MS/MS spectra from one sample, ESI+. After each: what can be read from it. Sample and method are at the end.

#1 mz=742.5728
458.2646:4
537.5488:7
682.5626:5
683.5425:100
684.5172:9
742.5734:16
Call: Ion formula probably C40H82NNaO7P+. A better scan would help confirm this. Eluted at 56.5 min.

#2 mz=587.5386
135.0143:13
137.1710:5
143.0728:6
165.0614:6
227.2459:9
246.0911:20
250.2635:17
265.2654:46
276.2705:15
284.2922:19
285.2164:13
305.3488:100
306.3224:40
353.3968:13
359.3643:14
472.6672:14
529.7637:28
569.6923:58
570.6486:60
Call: Ion formula probably C39H71O3+. A better scan would help confirm this. Some main peaks are unassigned, so the spectrum may be mixed. Eluted at 56.8 min.

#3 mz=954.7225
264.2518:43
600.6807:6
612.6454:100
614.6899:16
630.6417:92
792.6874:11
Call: Ion formula C54H100NO12+; adduct and structure open. A better scan would help confirm this. Eluted at 58.3 min.

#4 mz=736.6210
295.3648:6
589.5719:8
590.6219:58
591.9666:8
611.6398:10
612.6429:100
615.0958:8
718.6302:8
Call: Tentative formulas, best first: C48H82NO4+ (57% of fragment height). Eluted at 57.5 min.

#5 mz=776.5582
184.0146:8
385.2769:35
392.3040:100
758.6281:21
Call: Ion formula probably C45H79NO7P+. Confidence 0.87. Eluted at 56.4 min.
Peak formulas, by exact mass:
- 385.2769 = C28H35N+•

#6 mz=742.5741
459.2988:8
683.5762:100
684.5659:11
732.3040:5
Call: Ion formula C42H81NO7P+; adduct and structure open. Likely class: Glycerophospholipids. A better scan would help confirm this. Confidence 0.95. Eluted at 58.1 min.
Peak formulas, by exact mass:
- 683.5762 = C41H80O5P+ (loss of CHNO2)

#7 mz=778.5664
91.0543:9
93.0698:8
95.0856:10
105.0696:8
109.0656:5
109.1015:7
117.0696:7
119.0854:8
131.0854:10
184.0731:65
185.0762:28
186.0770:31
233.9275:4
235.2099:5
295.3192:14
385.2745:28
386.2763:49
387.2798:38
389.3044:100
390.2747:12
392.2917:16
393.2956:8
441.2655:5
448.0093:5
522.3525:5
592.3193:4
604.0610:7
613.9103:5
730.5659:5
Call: By mass alone: 131.0854 C10H11+, 119.0854 C9H11+, 117.0696 C9H9+, 109.1015 C8H13+, 105.0696 C8H9+, 95.0856 C7H11+, 93.0698 C7H9+, 91.0543 C7H7+. Eluted at 56.2 min.

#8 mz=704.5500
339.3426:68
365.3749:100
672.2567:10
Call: Ion formula probably C39H77NO7P+. The selected precursor is its M+2 isotope peak. Eluted at 56.4 min.

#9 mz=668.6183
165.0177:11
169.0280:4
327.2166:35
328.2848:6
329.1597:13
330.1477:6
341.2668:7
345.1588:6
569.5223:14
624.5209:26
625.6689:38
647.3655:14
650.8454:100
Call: Ion formula probably C41H82NO5+. Eluted at 57.9 min.

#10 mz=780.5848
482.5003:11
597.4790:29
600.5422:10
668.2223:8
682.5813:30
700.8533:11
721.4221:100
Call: Ion formula probably C45H81NO7P+. The selected precursor is its M+2 isotope peak. Eluted at 58.2 min.

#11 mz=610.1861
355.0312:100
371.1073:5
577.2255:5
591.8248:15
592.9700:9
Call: Reads as siloxane background ion. A better scan would help confirm this. Confidence 0.93. Eluted at 57.2 min.

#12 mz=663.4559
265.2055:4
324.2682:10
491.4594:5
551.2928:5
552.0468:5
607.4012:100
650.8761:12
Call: Ion formula C42H64O4P+; adduct and structure open. A better scan would help confirm this. Eluted at 57.2 min.

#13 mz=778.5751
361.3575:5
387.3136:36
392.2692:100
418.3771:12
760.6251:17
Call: Ion formula C45H81NO7P+; adduct and structure open. A better scan would help confirm this. Confidence 0.96. Eluted at 57.3 min.
Peak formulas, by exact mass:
- 387.3136 = C25H41NO2+•

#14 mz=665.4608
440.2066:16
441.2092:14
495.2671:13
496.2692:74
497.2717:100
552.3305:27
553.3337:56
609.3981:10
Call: Ion formula probably C42H64O4P+. The selected precursor is its M+2 isotope peak. Eluted at 57.4 min.

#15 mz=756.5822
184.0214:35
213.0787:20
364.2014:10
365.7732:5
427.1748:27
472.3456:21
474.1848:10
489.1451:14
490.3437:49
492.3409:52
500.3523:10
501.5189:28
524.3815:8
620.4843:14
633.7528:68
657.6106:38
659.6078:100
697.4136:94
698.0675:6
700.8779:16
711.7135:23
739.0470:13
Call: Ion formula probably C43H81NO7P+. The selected precursor is its M+2 isotope peak. Eluted at 58.1 min.

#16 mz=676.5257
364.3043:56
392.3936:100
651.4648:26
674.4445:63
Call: Ion formula C37H75NO7P+; adduct and structure open. A better scan would help confirm this. Eluted at 56.3 min.

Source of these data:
Organism: Homo sapiens
Mass spectrometer: LTQ Orbitrap Velos
Treatment: mock infection
Method: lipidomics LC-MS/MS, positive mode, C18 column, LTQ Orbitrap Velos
Material: cultured lung cells, lipid extract
Strain: Calu-3
Extract: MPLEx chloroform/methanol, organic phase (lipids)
Time: 0 h
Data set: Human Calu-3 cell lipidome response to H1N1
